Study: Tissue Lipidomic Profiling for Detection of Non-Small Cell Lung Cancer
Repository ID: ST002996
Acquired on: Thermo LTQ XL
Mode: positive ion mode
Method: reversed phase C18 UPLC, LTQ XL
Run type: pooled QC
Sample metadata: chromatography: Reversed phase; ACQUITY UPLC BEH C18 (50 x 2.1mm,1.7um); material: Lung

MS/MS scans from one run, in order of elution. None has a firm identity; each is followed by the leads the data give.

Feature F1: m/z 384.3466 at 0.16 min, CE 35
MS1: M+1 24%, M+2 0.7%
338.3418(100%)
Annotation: Best ion formula, uncertain: C23H46NO3+. This scan alone may not settle the call.
Annotated peaks: 338.3418: C22H44NO+ loss of CH2O2

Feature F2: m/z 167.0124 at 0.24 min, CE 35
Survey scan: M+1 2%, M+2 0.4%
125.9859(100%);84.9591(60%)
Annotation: Reads as calcium adduct ion (CaC5H7N2O2+). This scan alone may not settle the call.

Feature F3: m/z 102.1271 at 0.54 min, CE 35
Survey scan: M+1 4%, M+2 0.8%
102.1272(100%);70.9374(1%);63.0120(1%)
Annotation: Composition C6H16N+; not identified further. This scan alone may not settle the call.

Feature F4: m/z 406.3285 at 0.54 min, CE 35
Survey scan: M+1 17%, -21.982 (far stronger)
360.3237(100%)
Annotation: Best ion formula, uncertain: C23H45NNaO3+.
Structure candidates for C23H45NO3 [M+Na]+, most likely first: 0.28 Serinolamide A, CCCCCCCCCCCCCC=CCCC(=O)N(C)C(CO)COC; 0.72 something else
Annotated peaks: 360.3237: C22H43NNaO+ loss of CH2O2

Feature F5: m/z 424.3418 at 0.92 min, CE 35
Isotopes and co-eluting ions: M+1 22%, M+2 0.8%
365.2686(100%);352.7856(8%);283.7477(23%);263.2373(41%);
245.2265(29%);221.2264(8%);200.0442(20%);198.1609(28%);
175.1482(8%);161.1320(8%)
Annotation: Best ion formula, uncertain: C25H46NO4+. Likely class: Fatty Acyls.
Annotated peaks: 365.2686: C22H37O4+ loss of C3H9N; 263.2373: C18H31O+ loss of C7H15NO3; 245.2265: C18H29+ loss of C7H17NO4; 221.2264: C16H29+; 175.1482: C13H19+; 161.1320: C12H17+

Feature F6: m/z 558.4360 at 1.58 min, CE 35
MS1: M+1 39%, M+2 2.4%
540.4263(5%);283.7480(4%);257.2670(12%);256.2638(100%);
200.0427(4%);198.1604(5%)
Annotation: Tentative formulas, best first: C31H60NO7+ 0.80. Top candidate: [M+H]+ of C31H59NO7. If C31H60NO7+: peaks explained: 540.4263 C31H58NO6+, 256.2638 C16H34NO+.

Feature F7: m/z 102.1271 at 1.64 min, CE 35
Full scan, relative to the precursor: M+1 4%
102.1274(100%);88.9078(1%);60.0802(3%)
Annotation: Composition C6H16N+; not identified further. Likely class: Organonitrogen compounds. This scan alone may not settle the call.
Annotated peaks: 102.1274: C6H16N+ precursor; 60.0802: C3H10N+ loss of C3H6

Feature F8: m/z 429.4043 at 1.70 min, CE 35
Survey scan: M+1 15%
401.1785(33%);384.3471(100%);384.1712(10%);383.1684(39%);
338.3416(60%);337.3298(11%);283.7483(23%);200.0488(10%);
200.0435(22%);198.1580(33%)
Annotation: Neutral losses: C2H7N to 384.3471, C3H9NO2 to 338.3416.

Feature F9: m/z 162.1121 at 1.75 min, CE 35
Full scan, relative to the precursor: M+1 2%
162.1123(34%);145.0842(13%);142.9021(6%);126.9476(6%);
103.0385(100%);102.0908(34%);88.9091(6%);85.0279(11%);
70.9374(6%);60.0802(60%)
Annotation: Best ion formula, uncertain: C7H16NO3+. This spectrum alone may not be enough to confirm it.
Annotated peaks: 162.1123: C7H16NO3+ precursor; 103.0385: C4H7O3+ loss of C3H9N; 102.0908: C5H12NO+ loss of C2H4O2; 85.0279: C4H5O2+ loss of C3H11NO; 60.0802: C3H10N+ loss of C4H6O3

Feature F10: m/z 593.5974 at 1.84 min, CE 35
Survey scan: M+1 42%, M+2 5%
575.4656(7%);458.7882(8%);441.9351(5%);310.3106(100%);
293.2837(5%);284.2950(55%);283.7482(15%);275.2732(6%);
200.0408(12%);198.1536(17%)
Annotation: Best ion formula, uncertain: C38H77N2O2+.
Structure candidates for C38H76N2O2 [M+H]+, most likely first: 0.48 CCCCCCCCCCCCCCCCCC(=O)NCCNC(=O)CCCCCCCCCCCCCCCCC; 0.06 CC(C)CCCCCCCCCCCCCCC(=O)NCCNC(=O)CCCCCCCCCCCCCCC(C)C; 0.46 something else
Annotated peaks: 310.3106: C20H40NO+; 293.2837: C20H37O+; 284.2950: C18H38NO+; 275.2732: C20H35+

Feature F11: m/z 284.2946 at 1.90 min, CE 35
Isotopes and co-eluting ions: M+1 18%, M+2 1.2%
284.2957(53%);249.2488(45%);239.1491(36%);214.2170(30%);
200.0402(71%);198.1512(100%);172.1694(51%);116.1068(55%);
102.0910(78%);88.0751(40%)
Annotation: Best ion formula, uncertain: C18H38NO+. Some main peaks are unassigned, so the spectrum may be mixed.

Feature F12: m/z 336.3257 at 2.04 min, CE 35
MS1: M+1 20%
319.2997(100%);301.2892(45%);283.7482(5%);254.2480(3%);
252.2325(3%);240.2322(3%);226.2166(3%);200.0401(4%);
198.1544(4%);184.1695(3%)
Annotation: Best ion formula, uncertain: C22H42NO+.
Annotated peaks: 319.2997: C22H39O+ loss of NH3; 301.2892: C22H37+ loss of H2O + NH3

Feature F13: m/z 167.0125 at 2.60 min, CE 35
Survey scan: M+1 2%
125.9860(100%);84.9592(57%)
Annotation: Reads as calcium adduct ion (CaC5H7N2O2+).

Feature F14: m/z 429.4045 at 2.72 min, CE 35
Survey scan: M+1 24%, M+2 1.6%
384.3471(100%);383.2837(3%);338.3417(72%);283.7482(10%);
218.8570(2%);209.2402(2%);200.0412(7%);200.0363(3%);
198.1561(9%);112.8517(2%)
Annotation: Tentative formulas, best first: C25H53N2O3+ 0.54. Top candidate: [M+H]+ of C25H52N2O3. If C25H53N2O3+: assigned ions: 384.3471 C23H46NO3+, 338.3417 C22H44NO+. Neutral losses: C2H7N to 384.3471, C3H9NO2 to 338.3417.

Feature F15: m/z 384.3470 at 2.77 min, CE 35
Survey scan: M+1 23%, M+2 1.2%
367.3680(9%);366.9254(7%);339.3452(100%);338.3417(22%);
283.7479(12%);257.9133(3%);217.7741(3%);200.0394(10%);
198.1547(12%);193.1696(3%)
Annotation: Best ion formula, uncertain: C23H46NO3+. Some main peaks are unassigned, so the spectrum may be mixed.

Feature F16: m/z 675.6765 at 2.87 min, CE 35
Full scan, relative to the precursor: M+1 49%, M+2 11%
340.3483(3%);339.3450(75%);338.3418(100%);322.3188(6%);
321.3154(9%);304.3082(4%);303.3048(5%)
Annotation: Tentatively the lipid FA 22:1 amide (C22H43NO, [2M+H]+). This ion alone may not settle the call.
Annotated peaks: 338.3418: C22H44NO+; 321.3154: C22H41O+; 303.3048: C22H39+

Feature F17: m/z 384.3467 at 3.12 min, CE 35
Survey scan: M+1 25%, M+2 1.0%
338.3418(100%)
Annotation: Best ion formula, uncertain: C23H46NO3+. This scan alone may not settle the call.
Annotated peaks: 338.3418: C22H44NO+ loss of CH2O2

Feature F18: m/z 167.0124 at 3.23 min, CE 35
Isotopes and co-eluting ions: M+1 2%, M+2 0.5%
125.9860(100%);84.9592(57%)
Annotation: Reads as calcium adduct ion (CaC5H7N2O2+).

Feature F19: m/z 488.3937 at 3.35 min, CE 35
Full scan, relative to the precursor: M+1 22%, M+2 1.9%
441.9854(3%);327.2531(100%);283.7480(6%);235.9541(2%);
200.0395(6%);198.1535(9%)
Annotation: Best ion formula, uncertain: C27H54NO6+.
Annotated peaks: 327.2531: C19H35O4+ loss of C8H19NO2

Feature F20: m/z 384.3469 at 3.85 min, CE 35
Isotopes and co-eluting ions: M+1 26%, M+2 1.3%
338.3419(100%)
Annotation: Best ion formula, uncertain: C23H46NO3+. This scan alone may not settle the call.
Annotated peaks: 338.3419: C22H44NO+ loss of CH2O2

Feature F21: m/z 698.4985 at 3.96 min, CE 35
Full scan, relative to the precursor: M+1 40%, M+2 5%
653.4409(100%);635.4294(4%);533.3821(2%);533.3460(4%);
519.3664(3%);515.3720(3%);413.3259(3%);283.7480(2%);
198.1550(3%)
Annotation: Tentative formulas, best first: C42H68NO7+ 0.81. Top candidate: [M+H]+ of C42H67NO7. Neutral losses: C2H7N to 653.4409.

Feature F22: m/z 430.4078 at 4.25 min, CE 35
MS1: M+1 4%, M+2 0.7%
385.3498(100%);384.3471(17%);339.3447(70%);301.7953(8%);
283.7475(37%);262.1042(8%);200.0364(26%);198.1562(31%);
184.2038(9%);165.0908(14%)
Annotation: Neutral losses: C2H7N to 385.3498, C3H9NO2 to 339.3447.

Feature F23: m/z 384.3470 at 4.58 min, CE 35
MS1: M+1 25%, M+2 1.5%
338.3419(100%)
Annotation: Composition C23H46NO3+; not identified further. This scan alone may not settle the call.
Annotated peaks: 338.3419: C22H44NO+ loss of CH2O2

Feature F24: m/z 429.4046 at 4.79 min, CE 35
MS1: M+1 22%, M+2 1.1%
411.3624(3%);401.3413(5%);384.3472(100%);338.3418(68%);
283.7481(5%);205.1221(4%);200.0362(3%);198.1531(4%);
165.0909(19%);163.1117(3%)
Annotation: Tentative formulas, best first: C25H53N2O3+ 0.89. Top candidate: [M+H]+ of C25H52N2O3. If C25H53N2O3+: fragments: 384.3472 C23H46NO3+, 338.3418 C22H44NO+, 165.0909 C10H13O2+. Neutral losses: C2H7N to 384.3472, C3H9NO2 to 338.3418.

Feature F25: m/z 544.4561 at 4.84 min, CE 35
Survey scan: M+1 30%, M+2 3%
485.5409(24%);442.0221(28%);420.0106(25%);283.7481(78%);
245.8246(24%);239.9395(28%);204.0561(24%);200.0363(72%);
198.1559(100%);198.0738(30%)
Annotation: Best ion formula, uncertain: C31H62NO6+. This scan alone may not settle the call. Some main peaks are unassigned, so the spectrum may be mixed.

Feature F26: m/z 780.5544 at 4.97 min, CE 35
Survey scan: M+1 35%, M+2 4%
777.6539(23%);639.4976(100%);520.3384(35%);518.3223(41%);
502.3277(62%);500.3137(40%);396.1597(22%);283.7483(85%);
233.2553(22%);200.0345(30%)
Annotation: Tentatively the lipid PC 36:4;O (C44H80NO9P, [M+H-H2O]+). Some main peaks are unassigned, so the spectrum may be mixed.

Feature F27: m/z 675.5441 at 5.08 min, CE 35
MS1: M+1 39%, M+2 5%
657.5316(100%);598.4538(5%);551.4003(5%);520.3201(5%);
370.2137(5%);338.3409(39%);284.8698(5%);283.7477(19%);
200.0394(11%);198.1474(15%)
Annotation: Best ion formula, uncertain: C37H76N2O6P+.
Annotated peaks: 657.5316: C37H74N2O5P+ loss of H2O; 370.2137: C19H33NO4P+; 338.3409: C22H44NO+

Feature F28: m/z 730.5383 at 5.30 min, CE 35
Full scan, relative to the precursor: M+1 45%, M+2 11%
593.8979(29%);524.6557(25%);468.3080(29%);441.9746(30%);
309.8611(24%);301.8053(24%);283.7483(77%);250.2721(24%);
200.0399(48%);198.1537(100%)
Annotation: Best ion formula, uncertain: C40H77NO8P+. Some main peaks are unassigned, so the spectrum may be mixed.

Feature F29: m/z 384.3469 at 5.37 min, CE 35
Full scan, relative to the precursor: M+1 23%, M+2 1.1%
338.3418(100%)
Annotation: Composition C23H46NO3+; not identified further.
Annotated peaks: 338.3418: C22H44NO+ loss of CH2O2

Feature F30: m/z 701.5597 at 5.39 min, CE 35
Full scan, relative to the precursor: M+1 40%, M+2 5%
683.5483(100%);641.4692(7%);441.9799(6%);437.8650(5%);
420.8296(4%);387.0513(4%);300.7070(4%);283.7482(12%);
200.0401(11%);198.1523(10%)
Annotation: Likely formula C39H77N2O6P ([M+H]+, ion C39H78N2O6P+). Likely class: Sphingolipids. This scan alone may not settle the call.
Annotated peaks: 683.5483: C39H76N2O5P+ loss of H2O

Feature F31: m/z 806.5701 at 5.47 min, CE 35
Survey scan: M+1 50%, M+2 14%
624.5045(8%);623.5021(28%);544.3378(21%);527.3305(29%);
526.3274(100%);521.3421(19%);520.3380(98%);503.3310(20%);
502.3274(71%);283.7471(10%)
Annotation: Best ion formula, uncertain: C46H81NO8P+. Likely class: Glycerophospholipids.
Annotated peaks: 544.3378: C28H51NO7P+; 526.3274: C28H49NO6P+; 520.3380: C26H51NO7P+; 502.3274: C26H49NO6P+

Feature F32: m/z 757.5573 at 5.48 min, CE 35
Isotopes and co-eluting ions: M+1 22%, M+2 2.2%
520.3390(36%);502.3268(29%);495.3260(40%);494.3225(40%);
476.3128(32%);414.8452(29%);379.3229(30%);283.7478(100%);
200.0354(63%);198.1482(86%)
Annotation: Best ion formula, uncertain: C42H79NO8P+. What was isolated is the M+1 isotope of that ion.

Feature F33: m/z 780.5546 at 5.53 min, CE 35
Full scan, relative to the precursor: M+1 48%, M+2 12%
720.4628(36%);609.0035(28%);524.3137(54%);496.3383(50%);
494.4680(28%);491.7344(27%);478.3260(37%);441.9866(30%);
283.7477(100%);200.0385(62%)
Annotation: Best ion formula, uncertain: C44H79NO8P+. Some main peaks are unassigned, so the spectrum may be mixed.

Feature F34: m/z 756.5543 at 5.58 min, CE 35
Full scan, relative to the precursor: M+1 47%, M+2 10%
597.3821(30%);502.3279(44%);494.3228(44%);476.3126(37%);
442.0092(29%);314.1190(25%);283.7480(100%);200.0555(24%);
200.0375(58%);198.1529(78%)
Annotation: Best ion formula, uncertain: C42H79NO8P+.
